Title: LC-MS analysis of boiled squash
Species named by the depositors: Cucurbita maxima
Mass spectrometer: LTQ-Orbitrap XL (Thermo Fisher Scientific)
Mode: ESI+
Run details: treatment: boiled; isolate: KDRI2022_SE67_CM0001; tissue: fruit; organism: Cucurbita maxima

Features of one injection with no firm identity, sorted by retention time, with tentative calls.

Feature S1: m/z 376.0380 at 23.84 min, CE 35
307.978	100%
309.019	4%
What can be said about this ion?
Best ion formula, uncertain: C15H17Cl3N3O2+. A better scan would help confirm this.

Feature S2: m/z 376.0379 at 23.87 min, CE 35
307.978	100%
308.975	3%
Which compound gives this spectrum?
Best ion formula, uncertain: C15H17Cl3N3O2+. A better scan would help confirm this.

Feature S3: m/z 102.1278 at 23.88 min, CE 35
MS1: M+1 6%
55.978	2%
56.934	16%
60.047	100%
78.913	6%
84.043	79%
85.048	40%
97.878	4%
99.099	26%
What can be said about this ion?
Best ion formula, uncertain: C6H16N+. Some main peaks are unassigned, so the spectrum may be mixed.

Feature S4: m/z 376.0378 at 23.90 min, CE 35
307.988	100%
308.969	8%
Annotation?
Likely Prochloraz, CCCN(CCOc1c(Cl)cc(Cl)cc1Cl)C(=O)n1ccnc1 (C15H16Cl3N3O2, [M+H]+). A better scan would help confirm this. (p = 0.83).
Candidates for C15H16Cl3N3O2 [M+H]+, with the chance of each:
- 0.83 Prochloraz, CCCN(CCOc1c(Cl)cc(Cl)cc1Cl)C(=O)n1ccnc1
- 0.17 not listed

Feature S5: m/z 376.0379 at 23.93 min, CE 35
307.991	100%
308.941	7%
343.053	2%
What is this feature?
Best ion formula, uncertain: C15H17Cl3N3O2+. A better scan would help confirm this. Some main peaks are unassigned, so the spectrum may be mixed.

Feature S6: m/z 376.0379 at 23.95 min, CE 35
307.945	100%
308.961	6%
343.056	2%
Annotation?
Best ion formula, uncertain: C15H17Cl3N3O2+. A better scan would help confirm this. Some main peaks are unassigned, so the spectrum may be mixed.

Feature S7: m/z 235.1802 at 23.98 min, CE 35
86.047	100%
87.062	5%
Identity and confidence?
Best ion formula, uncertain: C14H23N2O+. (p = 0.67)

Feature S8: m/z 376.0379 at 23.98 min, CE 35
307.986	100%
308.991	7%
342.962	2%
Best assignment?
Likely Prochloraz, CCCN(CCOc1c(Cl)cc(Cl)cc1Cl)C(=O)n1ccnc1 (C15H16Cl3N3O2, [M+H]+). A better scan would help confirm this. (p = 0.83).
Candidates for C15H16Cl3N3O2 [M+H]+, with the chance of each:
- 0.83 Prochloraz, CCCN(CCOc1c(Cl)cc(Cl)cc1Cl)C(=O)n1ccnc1
- 0.17 not listed

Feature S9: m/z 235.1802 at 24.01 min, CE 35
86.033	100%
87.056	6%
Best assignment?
Best ion formula, uncertain: C14H23N2O+. Some main peaks are unassigned, so the spectrum may be mixed.

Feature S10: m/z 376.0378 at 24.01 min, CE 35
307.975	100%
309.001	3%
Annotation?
Likely Prochloraz, CCCN(CCOc1c(Cl)cc(Cl)cc1Cl)C(=O)n1ccnc1 (C15H16Cl3N3O2, [M+H]+). A better scan would help confirm this. (p = 0.82).
Candidates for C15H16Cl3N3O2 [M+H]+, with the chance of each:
- 0.82 Prochloraz, CCCN(CCOc1c(Cl)cc(Cl)cc1Cl)C(=O)n1ccnc1
- 0.18 not listed
Fragment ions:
- m/z 307.975 C10H9Cl3N3O2+ (loss of C5H8)

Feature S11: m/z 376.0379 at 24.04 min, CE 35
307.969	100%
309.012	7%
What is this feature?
Likely Prochloraz, CCCN(CCOc1c(Cl)cc(Cl)cc1Cl)C(=O)n1ccnc1 (C15H16Cl3N3O2, [M+H]+). A better scan would help confirm this. (p = 0.82).
Candidates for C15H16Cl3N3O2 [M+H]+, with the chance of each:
- 0.82 Prochloraz, CCCN(CCOc1c(Cl)cc(Cl)cc1Cl)C(=O)n1ccnc1
- 0.18 not listed

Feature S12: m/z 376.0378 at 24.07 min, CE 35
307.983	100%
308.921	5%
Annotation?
Composition C15H17Cl3N3O2+; not identified further. A better scan would help confirm this. Some main peaks are unassigned, so the spectrum may be mixed.

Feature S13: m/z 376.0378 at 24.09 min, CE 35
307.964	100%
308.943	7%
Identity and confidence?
Best ion formula, uncertain: C15H17Cl3N3O2+. A better scan would help confirm this. Some main peaks are unassigned, so the spectrum may be mixed.

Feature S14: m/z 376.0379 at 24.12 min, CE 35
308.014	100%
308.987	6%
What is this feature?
Likely Prochloraz, CCCN(CCOc1c(Cl)cc(Cl)cc1Cl)C(=O)n1ccnc1 (C15H16Cl3N3O2, [M+H]+). A better scan would help confirm this. (p = 0.82).
Candidates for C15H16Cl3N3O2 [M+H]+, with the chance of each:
- 0.82 Prochloraz, CCCN(CCOc1c(Cl)cc(Cl)cc1Cl)C(=O)n1ccnc1
- 0.18 not listed
Fragment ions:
- m/z 308.014 C11H13Cl3N3O+ (loss of C4H4O)

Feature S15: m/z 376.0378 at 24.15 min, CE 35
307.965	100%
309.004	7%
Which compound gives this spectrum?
Likely Prochloraz, CCCN(CCOc1c(Cl)cc(Cl)cc1Cl)C(=O)n1ccnc1 (C15H16Cl3N3O2, [M+H]+). A better scan would help confirm this. (p = 0.81).
Candidates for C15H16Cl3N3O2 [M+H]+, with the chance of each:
- 0.81 Prochloraz, CCCN(CCOc1c(Cl)cc(Cl)cc1Cl)C(=O)n1ccnc1
- 0.19 not listed

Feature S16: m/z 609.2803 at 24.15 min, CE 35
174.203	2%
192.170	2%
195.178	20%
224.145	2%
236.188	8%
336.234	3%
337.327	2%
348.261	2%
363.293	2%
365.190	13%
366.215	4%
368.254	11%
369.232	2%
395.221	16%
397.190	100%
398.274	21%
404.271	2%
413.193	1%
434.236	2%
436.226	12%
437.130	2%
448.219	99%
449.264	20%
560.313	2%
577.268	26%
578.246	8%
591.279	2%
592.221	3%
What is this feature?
Tentatively Reserpine, COC(=O)C1C2CC3c4[nH]c5cc(OC)ccc5c4CCN3CC2CC(OC(=O)c2cc(OC)c(OC)c(OC)c2)C1OC (C33H40N2O9, [M+H]+). A better scan would help confirm this. (p = 0.58).
Candidates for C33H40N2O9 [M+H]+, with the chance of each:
- 0.58 Reserpine, COC(=O)C1C2CC3c4[nH]c5cc(OC)ccc5c4CCN3CC2CC(OC(=O)c2cc(OC)c(OC)c(OC)c2)C1OC
- 0.13 Methoserpidine, COC(=O)C1C2CC3c4[nH]c5ccc(OC)cc5c4CCN3CC2CC(OC(=O)c2cc(OC)c(OC)c(OC)c2)C1OC
- 0.29 not listed
Fragment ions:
- m/z 236.188 C11H26NO4+
- m/z 397.190 C26H25N2O2+
- m/z 436.226 C30H30NO2+

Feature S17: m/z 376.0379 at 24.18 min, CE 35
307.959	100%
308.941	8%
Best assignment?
Best ion formula, uncertain: C15H17Cl3N3O2+. A better scan would help confirm this. Some main peaks are unassigned, so the spectrum may be mixed.

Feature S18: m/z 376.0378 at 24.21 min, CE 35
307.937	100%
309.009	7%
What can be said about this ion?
Composition C15H17Cl3N3O2+; not identified further. A better scan would help confirm this. Some main peaks are unassigned, so the spectrum may be mixed.

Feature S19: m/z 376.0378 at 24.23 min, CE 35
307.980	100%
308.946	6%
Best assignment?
Composition C15H17Cl3N3O2+; not identified further. A better scan would help confirm this.
